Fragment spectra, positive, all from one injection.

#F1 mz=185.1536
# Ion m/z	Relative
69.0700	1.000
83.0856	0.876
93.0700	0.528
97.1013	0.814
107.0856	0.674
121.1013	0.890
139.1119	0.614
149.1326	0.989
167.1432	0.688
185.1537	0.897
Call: [M+H]+ of C11H20O2; a weak lead is delta-Undecalactone, CCCCCCC1CCCC(=O)O1 or something close to it. (p = 0.60). Elutes at 19.6 min.
Candidates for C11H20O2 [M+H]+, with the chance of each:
  delta-Undecalactone, CCCCCCC1CCCC(=O)O1: 20%
  CCCCCCC1(C)CCC(=O)O1: 4%
  not listed: 76%
Peaks:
  m/z 69.0700 C5H9+
  m/z 83.0856 C6H11+
  m/z 93.0700 C7H9+
  m/z 97.1013 C7H13+
  m/z 107.0856 C8H11+
  m/z 121.1013 C9H13+
  m/z 139.1119 C9H15O+
  m/z 149.1326 C11H17+
  m/z 167.1432 C11H19O+
  m/z 185.1537 precursor

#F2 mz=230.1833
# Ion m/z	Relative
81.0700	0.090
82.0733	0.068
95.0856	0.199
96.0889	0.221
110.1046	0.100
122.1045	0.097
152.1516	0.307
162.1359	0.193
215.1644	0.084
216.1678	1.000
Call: The ion is C13H25O3+. What was isolated is the M+1 isotope of that ion. Elutes at 19.7 min.

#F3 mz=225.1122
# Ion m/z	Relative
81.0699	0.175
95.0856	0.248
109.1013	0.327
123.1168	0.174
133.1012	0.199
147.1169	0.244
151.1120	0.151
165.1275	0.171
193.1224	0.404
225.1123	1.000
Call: Ion C12H17O4+, likely [M+H]+ of C12H16O4; structure open. (p = 0.83). Elutes at 19.7 min.
Peaks:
  m/z 81.0699 C6H9+
  m/z 95.0856 C7H11+
  m/z 109.1013 C8H13+
  m/z 123.1168 C9H15+
  m/z 133.1012 C10H13+
  m/z 147.1169 C11H15+
  m/z 151.1120 C10H15O+
  m/z 225.1123 precursor

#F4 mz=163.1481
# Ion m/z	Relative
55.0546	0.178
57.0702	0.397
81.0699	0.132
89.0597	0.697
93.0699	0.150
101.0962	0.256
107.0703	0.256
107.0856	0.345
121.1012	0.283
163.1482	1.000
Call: The ion is C12H19+. Another ion of the same compound would help confirm this. (p = 0.98). Elutes at 19.8 min.
Peaks:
  m/z 55.0546 C4H7+
  m/z 57.0702 C4H9+
  m/z 81.0699 C6H9+
  m/z 93.0699 C7H9+
  m/z 107.0856 C8H11+
  m/z 121.1012 C9H13+
  m/z 163.1482 precursor

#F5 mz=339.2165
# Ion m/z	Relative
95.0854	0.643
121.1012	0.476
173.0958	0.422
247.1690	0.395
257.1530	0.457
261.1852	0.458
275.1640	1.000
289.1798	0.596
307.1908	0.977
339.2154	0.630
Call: Ion C19H31O5+, likely [M+H]+ of C19H30O5; structure open. (p = 0.85). Elutes at 19.8 min.
Peaks:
  m/z 95.0854 C7H11+
  m/z 121.1012 C9H13+
  m/z 173.0958 C12H13O+
  m/z 247.1690 C16H23O2+
  m/z 257.1530 C17H21O2+
  m/z 261.1852 C17H25O2+
  m/z 275.1640 C17H23O3+
  m/z 289.1798 C18H25O3+
  m/z 307.1908 C18H27O4+
  m/z 339.2154 precursor

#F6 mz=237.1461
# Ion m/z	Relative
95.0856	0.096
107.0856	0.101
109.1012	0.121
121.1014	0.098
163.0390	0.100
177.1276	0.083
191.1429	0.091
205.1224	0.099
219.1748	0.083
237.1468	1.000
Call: Tentative composition C12H22NaO3+. This scan alone may not settle the call. (p = 0.77). Elutes at 19.8 min.
Peaks:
  m/z 95.0856 C7H11+
  m/z 107.0856 C8H11+
  m/z 109.1012 C8H13+
  m/z 121.1014 C9H13+
  m/z 177.1276 C12H17O+
  m/z 237.1468 precursor

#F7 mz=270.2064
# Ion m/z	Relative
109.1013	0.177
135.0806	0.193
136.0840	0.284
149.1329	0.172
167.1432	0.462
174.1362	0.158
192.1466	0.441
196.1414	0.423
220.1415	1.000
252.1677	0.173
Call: Ion C15H28NO3+, likely [M+NH4]+ of C15H24O3; structure open. Much of the strong signal is not assigned to this ion. Elutes at 20.0 min.

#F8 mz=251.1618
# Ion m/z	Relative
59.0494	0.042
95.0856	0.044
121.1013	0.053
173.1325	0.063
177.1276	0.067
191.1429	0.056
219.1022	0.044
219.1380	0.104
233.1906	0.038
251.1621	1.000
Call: Ion C13H24NaO3+, likely [M+Na]+ of C13H24O3; structure open. Another ion of the same compound would help confirm this. (p = 0.89). Elutes at 20.0 min.
Peaks:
  m/z 59.0494 C3H7O+
  m/z 95.0856 C7H11+
  m/z 121.1013 C9H13+
  m/z 173.1325 C13H17+
  m/z 177.1276 C12H17O+
  m/z 191.1429 C13H19O+
  m/z 251.1621 precursor

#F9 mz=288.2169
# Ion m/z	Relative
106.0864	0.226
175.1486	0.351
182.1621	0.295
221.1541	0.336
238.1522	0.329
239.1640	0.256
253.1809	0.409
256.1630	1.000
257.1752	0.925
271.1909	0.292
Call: The ion is C15H30NO4+. (p = 1.00). Elutes at 20.1 min.
Peaks:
  m/z 175.1486 C13H19+
  m/z 221.1541 C14H21O2+
  m/z 239.1640 C14H23O3+
  m/z 253.1809 C15H25O3+
  m/z 257.1752 C14H25O4+
  m/z 271.1909 C15H27O4+

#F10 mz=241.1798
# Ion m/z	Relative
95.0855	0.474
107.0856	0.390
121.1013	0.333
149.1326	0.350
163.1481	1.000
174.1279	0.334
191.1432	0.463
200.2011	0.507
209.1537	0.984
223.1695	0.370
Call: Ion C14H25O3+, likely [M+H]+ of C14H24O3; structure open. (p = 0.81). Elutes at 20.3 min.
Peaks:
  m/z 95.0855 C7H11+
  m/z 107.0856 C8H11+
  m/z 121.1013 C9H13+
  m/z 149.1326 C11H17+
  m/z 163.1481 C12H19+
  m/z 191.1432 C13H19O+
  m/z 209.1537 C13H21O2+
  m/z 223.1695 C14H23O2+

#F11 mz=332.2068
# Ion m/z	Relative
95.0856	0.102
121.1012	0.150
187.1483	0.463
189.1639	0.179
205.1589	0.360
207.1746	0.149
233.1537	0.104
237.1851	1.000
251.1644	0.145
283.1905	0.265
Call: Tentative composition C16H30NO6+. (p = 0.52). Elutes at 20.3 min.
Peaks:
  m/z 95.0856 C7H11+
  m/z 121.1012 C9H13+
  m/z 187.1483 C14H19+
  m/z 189.1639 C14H21+
  m/z 205.1589 C14H21O+
  m/z 207.1746 C14H23O+
  m/z 233.1537 C15H21O2+
  m/z 237.1851 C15H25O2+
  m/z 251.1644 C15H23O3+

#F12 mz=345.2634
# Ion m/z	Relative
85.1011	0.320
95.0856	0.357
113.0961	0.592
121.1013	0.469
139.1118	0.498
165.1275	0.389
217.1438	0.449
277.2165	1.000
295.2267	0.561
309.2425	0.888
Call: A weak lead: FA 18:1;O3 methyl ester, C19H36O5, [M+H]+. (p = 0.54). Elutes at 20.3 min.
Peaks:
  m/z 85.1011 C6H13+
  m/z 95.0856 C7H11+
  m/z 113.0961 C7H13O+
  m/z 121.1013 C9H13+
  m/z 139.1118 C9H15O+
  m/z 165.1275 C11H17O+
  m/z 217.1438 C11H21O4+
  m/z 277.2165 C18H29O2+
  m/z 295.2267 C18H31O3+
  m/z 309.2425 C19H33O3+

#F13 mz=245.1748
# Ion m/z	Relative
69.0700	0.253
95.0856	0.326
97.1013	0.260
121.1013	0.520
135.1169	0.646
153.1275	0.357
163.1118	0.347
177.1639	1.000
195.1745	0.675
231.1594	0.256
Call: Ion C13H25O4+, likely [M+H]+ of C13H24O4; structure open. (p = 0.94). Elutes at 20.4 min.
Peaks:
  m/z 69.0700 C5H9+
  m/z 95.0856 C7H11+
  m/z 97.1013 C7H13+
  m/z 121.1013 C9H13+
  m/z 135.1169 C10H15+
  m/z 153.1275 C10H17O+
  m/z 163.1118 C11H15O+
  m/z 231.1594 C12H23O4+

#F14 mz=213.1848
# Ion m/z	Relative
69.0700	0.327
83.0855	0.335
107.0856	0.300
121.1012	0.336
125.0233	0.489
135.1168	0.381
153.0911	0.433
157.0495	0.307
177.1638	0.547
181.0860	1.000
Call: Ion C13H25O2+, likely [M+H]+ of C13H24O2; structure open. (p = 0.86). Elutes at 20.4 min.
Peaks:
  m/z 69.0700 C5H9+
  m/z 83.0855 C6H11+
  m/z 107.0856 C8H11+
  m/z 135.1168 C10H15+
  m/z 177.1638 C13H21+

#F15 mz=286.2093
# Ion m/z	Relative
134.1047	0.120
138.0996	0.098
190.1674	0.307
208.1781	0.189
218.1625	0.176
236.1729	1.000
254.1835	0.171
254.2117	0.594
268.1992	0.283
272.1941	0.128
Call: Mass differences fit H2O to 268.1992, CH4O to 254.1835. Elutes at 20.5 min.

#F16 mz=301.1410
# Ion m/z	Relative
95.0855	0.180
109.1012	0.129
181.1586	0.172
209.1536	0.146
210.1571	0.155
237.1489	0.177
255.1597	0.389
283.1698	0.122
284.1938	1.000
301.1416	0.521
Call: The ion is C16H22NaO4+. This scan alone may not settle the call. Elutes at 20.5 min.

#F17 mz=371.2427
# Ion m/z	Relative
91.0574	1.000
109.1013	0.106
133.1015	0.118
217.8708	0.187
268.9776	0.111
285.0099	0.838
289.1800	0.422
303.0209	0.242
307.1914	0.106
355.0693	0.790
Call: Reads as siloxane background ion. (p = 0.95). Elutes at 20.6 min.

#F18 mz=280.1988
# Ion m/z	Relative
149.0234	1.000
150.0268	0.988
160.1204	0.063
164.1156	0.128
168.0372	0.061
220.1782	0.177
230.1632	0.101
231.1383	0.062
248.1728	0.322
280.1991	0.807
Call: The ion is C17H27O3+. What was isolated is the M+1 isotope of that ion. Elutes at 20.6 min.

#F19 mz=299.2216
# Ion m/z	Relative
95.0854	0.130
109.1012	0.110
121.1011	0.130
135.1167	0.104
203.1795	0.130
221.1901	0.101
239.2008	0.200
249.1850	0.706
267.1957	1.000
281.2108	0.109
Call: Ion C17H31O4+, likely [M+H]+ of C17H30O4; structure open. (p = 0.95). Elutes at 20.6 min.
Peaks:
  m/z 95.0854 C7H11+
  m/z 109.1012 C8H13+
  m/z 121.1011 C9H13+
  m/z 135.1167 C10H15+
  m/z 203.1795 C15H23+
  m/z 221.1901 C15H25O+
  m/z 239.2008 C15H27O2+
  m/z 249.1850 C16H25O2+
  m/z 267.1957 C16H27O3+
  m/z 281.2108 C17H29O3+

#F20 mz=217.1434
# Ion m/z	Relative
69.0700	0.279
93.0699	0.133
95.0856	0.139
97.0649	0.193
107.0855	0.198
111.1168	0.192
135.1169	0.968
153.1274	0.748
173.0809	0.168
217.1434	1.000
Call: Likely Undecanedioic acid, O=C(O)CCCCCCCCCC(=O)O (C11H20O4, [M+H]+). (p = 0.85). Elutes at 20.6 min.
Candidates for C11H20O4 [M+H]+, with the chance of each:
  Undecanedioic acid, O=C(O)CCCCCCCCCC(=O)O: 85%
  not listed: 15%
Peaks:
  m/z 69.0700 C5H9+
  m/z 93.0699 C7H9+
  m/z 95.0856 C7H11+
  m/z 97.0649 C6H9O+
  m/z 107.0855 C8H11+
  m/z 111.1168 C8H15+
  m/z 135.1169 C10H15+
  m/z 153.1274 C10H17O+
  m/z 173.0809 C8H13O4+
  m/z 217.1434 precursor

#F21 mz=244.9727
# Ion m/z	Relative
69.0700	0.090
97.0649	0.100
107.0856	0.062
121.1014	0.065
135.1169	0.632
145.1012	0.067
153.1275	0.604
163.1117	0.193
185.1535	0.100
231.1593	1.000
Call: Unassigned. Elutes at 20.6 min.

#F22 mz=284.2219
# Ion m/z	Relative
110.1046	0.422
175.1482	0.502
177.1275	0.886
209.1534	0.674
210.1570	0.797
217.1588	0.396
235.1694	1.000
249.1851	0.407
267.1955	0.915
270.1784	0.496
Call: Ion C16H30NO3+, likely [M+NH4]+ of C16H26O3; structure open. Elutes at 20.7 min.

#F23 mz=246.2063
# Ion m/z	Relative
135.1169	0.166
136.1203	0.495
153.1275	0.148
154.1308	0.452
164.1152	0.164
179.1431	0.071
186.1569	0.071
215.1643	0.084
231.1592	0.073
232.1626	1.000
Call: Ion C13H28NO3+, likely [M+NH4]+ of C13H24O3; structure open. Much of the strong signal is not assigned to this ion. Elutes at 20.7 min.

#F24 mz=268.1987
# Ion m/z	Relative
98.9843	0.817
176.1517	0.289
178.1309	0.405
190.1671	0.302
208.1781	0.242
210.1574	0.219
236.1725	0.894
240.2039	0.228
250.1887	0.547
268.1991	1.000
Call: Tentative composition C16H27O3+. What was isolated is the M+1 isotope of that ion. Elutes at 20.7 min.

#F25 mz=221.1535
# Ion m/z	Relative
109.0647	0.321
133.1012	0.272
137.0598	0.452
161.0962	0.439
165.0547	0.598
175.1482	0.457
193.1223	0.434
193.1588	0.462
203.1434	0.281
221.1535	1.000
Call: The ion is C14H21O2+. (p = 1.00). Elutes at 20.7 min.
Peaks:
  m/z 109.0647 C7H9O+
  m/z 133.1012 C10H13+
  m/z 137.0598 C8H9O2+
  m/z 161.0962 C11H13O+
  m/z 175.1482 C13H19+
  m/z 193.1223 C12H17O2+
  m/z 193.1588 C13H21O+
  m/z 203.1434 C14H19O+
  m/z 221.1535 precursor

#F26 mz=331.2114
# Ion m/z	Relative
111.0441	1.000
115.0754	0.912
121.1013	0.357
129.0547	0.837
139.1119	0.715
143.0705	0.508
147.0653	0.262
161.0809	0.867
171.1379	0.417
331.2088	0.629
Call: Ranked ion formulas (unconfirmed): C17H31O6+, score 0.87. Top candidate: [M+H]+ of C17H30O6. Assuming C17H31O6+: fragment formulas: 171.1379 C10H19O2+, 161.0809 C7H13O4+, 147.0653 C6H11O4+, 143.0705 C7H11O3+, 139.1119 C9H15O+, 129.0547 C6H9O3+, 121.1013 C9H13+, 115.0754 C6H11O2+, 111.0441 C6H7O2+. Elutes at 20.7 min.

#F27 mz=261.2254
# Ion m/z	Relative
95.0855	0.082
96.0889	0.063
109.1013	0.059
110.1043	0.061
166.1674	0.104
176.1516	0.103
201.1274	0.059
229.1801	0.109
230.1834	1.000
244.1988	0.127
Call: The ion is C14H30NO3+. What was isolated is the M+1 isotope of that ion. Elutes at 20.8 min.

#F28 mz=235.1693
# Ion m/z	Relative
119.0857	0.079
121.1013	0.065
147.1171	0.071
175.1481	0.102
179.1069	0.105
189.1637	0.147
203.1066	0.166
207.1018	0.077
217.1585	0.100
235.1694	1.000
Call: The ion is C15H23O2+. (p = 1.00). Elutes at 20.9 min.
Peaks:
  m/z 119.0857 C9H11+
  m/z 121.1013 C9H13+
  m/z 147.1171 C11H15+
  m/z 175.1481 C13H19+
  m/z 179.1069 C11H15O2+
  m/z 189.1637 C14H21+
  m/z 217.1585 C15H21O+
  m/z 235.1694 precursor

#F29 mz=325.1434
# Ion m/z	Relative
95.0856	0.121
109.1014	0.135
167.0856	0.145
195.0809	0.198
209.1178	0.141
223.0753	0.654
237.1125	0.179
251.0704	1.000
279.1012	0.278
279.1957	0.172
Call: Mass differences fit C2H6O to 279.1012. Ranked ion formulas (unconfirmed): C20H21O4+, score 0.81. Assuming C20H21O4+: fragments: 279.1012 C18H15O3+, 251.0704 C16H11O3+, 237.1125 C13H17O4+, 223.0753 C15H11O2+, 209.1178 C12H17O3+, 195.0809 C14H11O+, 167.0856 C13H11+, 109.1014 C8H13+, 95.0856 C7H11+. Elutes at 20.9 min.

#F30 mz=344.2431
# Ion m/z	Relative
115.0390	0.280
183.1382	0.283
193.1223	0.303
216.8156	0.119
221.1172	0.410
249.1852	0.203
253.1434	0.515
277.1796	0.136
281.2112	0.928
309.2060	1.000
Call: Ion C18H34NO5+, likely [M+NH4]+ of C18H30O5; structure open. (p = 0.85). Elutes at 21.0 min.
Peaks:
  m/z 115.0390 C5H7O3+
  m/z 183.1382 C11H19O2+
  m/z 249.1852 C16H25O2+
  m/z 277.1796 C17H25O3+
  m/z 281.2112 C17H29O3+
  m/z 309.2060 C18H29O4+

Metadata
Listed for the study as a whole: Synechococcus, environmental samples
Instrument: Q Exactive HF
Preparation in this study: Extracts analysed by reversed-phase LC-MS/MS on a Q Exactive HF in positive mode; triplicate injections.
This injection: material: marine dissolved organic matter; method: positive mode LC-MS/MS, Q Exactive HF
Data set: DOM Interlab-LCMS 2021 - Lab24
